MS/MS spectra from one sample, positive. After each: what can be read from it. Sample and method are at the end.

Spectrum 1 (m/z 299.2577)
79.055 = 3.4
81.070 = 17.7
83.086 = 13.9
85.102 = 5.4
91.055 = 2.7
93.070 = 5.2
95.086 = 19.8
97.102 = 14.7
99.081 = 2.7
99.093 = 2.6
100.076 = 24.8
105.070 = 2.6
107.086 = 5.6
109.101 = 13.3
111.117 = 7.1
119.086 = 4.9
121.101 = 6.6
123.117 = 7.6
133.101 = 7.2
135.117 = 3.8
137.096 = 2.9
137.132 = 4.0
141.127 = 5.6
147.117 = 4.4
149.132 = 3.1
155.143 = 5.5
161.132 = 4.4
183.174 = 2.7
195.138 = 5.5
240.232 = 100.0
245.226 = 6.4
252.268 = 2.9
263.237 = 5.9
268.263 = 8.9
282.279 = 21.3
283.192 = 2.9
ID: Likely formula C18H34O3 ([M+H]+, ion C18H35O3+). Some main peaks are unassigned, so the spectrum may be mixed. Eluted at 5.1 min.

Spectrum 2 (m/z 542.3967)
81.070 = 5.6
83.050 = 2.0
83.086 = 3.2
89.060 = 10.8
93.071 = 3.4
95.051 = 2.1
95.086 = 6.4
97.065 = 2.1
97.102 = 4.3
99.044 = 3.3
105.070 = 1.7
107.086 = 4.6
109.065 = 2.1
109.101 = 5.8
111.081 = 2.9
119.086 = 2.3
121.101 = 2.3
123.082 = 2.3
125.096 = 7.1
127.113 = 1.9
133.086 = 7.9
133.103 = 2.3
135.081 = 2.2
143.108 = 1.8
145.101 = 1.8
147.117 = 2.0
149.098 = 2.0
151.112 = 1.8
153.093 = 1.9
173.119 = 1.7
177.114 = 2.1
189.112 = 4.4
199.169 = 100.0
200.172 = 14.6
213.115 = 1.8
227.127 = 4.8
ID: Small ions: 133.086 C6H13O3+, 125.096 C8H13O+, 109.101 C8H13+, 95.086 C7H11+, 89.060 C4H9O2+, 81.070 C6H9+. Eluted at 5.1 min.

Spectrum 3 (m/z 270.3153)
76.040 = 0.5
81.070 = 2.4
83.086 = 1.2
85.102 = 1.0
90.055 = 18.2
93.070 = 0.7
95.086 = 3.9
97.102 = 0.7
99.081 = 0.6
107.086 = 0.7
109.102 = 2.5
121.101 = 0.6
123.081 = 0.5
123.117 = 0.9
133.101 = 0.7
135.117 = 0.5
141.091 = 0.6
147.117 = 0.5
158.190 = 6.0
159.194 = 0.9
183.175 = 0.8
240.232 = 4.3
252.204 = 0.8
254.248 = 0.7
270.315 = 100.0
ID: Composition C18H40N+; not identified further. Eluted at 5.2 min.

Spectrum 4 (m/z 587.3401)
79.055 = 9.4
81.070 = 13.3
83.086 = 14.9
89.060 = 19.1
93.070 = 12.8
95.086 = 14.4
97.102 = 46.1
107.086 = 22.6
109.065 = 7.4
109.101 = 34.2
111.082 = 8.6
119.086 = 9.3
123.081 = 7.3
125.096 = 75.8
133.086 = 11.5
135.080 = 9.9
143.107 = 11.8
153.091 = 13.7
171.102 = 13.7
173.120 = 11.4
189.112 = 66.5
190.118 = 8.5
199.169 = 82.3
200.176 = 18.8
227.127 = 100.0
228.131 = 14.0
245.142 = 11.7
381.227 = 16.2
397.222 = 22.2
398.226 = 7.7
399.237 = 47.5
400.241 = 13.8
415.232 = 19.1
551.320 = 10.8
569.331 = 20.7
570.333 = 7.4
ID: Tentative composition C30H51O11+. Eluted at 5.1 min.
Peaks: 79.055 C6H7+; 81.070 C6H9+; 83.086 C6H11+; 89.060 C4H9O2+; 93.070 C7H9+; 95.086 C7H11+; 97.102 C7H13+; 107.086 C8H11+; 109.065 C7H9O+; 109.101 C8H13+; 119.086 C9H11+; 123.081 C8H11O+; 125.096 C8H13O+; 133.086 C6H13O3+; 135.080 C9H11O+; 143.107 C8H15O2+; 153.091 C9H13O2+; 171.102 C9H15O3+; 189.112 C9H17O4+; 199.169 C12H23O2+; 227.127 C12H19O4+; 381.227 C21H33O6+; 397.222 C21H33O7+; 399.237 C21H35O7+; 415.232 C21H35O8+; 551.320 C30H47O9+ (2 H2O lost); 569.331 C30H49O10+ (H2O lost)

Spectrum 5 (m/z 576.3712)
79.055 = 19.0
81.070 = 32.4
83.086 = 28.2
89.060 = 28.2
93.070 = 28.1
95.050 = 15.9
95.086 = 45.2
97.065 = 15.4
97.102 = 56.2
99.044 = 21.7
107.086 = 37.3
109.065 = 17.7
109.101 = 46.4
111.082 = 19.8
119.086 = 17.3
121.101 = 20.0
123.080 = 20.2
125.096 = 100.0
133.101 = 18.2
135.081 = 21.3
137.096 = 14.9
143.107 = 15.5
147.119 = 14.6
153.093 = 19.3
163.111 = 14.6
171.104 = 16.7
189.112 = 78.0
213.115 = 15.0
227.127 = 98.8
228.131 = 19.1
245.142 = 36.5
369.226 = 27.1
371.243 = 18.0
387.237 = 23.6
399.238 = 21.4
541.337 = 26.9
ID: Tentative composition C29H54NO10+. Eluted at 5.1 min.
Peaks: 79.055 C6H7+; 81.070 C6H9+; 83.086 C6H11+; 89.060 C4H9O2+; 93.070 C7H9+; 95.050 C6H7O+; 95.086 C7H11+; 97.065 C6H9O+; 97.102 C7H13+; 99.044 C5H7O2+; 107.086 C8H11+; 109.065 C7H9O+; 109.101 C8H13+; 119.086 C9H11+; 121.101 C9H13+; 123.080 C8H11O+; 125.096 C8H13O+; 133.101 C10H13+; 135.081 C9H11O+; 137.096 C9H13O+; 143.107 C8H15O2+; 163.111 C11H15O+; 171.104 C12H13N+•; 189.112 C9H17O4+; 213.115 C14H15NO+•; 227.127 C12H19O4+; 369.226 C20H33O6+; 371.243 C20H35O6+; 387.237 C20H35O7+; 399.238 C21H35O7+; 541.337 C29H49O9+ (H2O + NH3 lost)

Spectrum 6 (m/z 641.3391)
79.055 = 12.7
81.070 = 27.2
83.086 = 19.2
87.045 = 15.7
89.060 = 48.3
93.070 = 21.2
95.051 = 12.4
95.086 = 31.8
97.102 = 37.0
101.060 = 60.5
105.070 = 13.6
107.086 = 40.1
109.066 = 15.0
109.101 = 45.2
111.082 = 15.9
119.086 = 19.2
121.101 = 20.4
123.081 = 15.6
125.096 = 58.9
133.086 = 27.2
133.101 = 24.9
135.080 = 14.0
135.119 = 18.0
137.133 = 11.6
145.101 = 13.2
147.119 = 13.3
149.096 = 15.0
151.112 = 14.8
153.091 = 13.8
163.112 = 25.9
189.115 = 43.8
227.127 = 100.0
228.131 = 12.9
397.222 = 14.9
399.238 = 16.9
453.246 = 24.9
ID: Small ions: 163.112 C11H15O+, 151.112 C10H15O+, 149.096 C10H13O+, 145.101 C11H13+, 137.133 C10H17+, 135.080 C9H11O+, 133.101 C10H13+, 133.086 C6H13O3+, 125.096 C8H13O+, 123.081 C8H11O+, 121.101 C9H13+, 119.086 C9H11+, 109.101 C8H13+, 107.086 C8H11+, 105.070 C8H9+, 101.060 C5H9O2+, 97.102 C7H13+, 95.086 C7H11+, 93.070 C7H9+, 89.060 C4H9O2+, 87.045 C4H7O2+, 83.086 C6H11+, 81.070 C6H9+, 79.055 C6H7+. Eluted at 5.1 min.

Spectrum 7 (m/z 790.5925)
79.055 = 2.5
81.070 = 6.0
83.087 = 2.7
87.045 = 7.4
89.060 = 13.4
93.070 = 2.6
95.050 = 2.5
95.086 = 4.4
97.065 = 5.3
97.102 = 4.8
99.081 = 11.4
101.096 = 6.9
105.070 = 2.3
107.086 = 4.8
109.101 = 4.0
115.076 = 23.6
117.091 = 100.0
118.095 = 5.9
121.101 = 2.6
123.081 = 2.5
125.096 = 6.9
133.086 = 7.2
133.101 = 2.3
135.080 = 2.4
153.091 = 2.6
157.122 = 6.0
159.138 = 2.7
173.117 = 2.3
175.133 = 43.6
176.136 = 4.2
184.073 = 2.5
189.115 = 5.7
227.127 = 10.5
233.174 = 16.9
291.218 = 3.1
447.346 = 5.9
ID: [M+NH4]+ of C39H80O14, probably CC(O)COC(C)COC(C)COC(C)COC(C)COC(C)COC(C)COC(C)COC(C)COC(C)COC(C)COC(C)COC(C)CO. Class: Organooxygen compounds. Eluted at 5.2 min.
Ranked candidates for C39H80O14 [M+NH4]+: CC(O)COC(C)COC(C)COC(C)COC(C)COC(C)COC(C)COC(C)COC(C)COC(C)COC(C)COC(C)COC(C)CO, p=0.73; something else, p=0.27
Peaks: 81.070 C6H9+; 87.045 C4H7O2+; 89.060 C4H9O2+ (piece *COC(C)CO); 95.086 C7H11+; 97.065 C6H9O+; 97.102 C7H13+; 99.081 C6H11O+; 101.096 C6H13O+; 107.086 C8H11+; 109.101 C8H13+; 115.076 C6H11O2+; 117.091 C6H13O2+; 125.096 C8H13O+; 133.086 C6H13O3+; 157.122 C9H17O2+; 175.133 C9H19O3+; 227.127 C12H19O4+; 233.174 C12H25O4+

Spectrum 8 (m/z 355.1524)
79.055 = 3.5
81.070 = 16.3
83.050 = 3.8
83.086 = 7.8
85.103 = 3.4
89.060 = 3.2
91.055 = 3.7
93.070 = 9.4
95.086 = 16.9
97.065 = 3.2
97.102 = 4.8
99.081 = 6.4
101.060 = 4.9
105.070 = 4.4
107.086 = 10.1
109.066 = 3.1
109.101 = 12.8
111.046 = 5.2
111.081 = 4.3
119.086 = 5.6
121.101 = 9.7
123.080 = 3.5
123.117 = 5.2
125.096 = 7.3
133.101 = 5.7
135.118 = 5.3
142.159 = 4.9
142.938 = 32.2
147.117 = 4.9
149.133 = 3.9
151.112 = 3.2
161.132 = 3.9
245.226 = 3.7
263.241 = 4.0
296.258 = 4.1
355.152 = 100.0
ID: Small ions: 161.132 C12H17+, 151.112 C10H15O+, 149.133 C11H17+, 147.117 C11H15+, 142.159 C9H20N+, 133.101 C10H13+, 125.096 C8H13O+, 123.117 C9H15+, 123.080 C8H11O+, 121.101 C9H13+, 119.086 C9H11+, 111.081 C7H11O+, 109.101 C8H13+, 107.086 C8H11+, 105.070 C8H9+, 101.060 C5H9O2+, 99.081 C6H11O+, 97.102 C7H13+, 97.065 C6H9O+, 95.086 C7H11+, 93.070 C7H9+, 89.060 C4H9O2+, 83.086 C6H11+, 83.050 C5H7O+, 81.070 C6H9+, 79.055 C6H7+. Eluted at 5.1 min.

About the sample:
Species: Homo sapiens
Acquired on: Q Exactive
Preparation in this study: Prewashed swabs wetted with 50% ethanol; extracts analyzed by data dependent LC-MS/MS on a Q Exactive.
Material: skin and surface swab
Extract: 50% ethanol swab
Study: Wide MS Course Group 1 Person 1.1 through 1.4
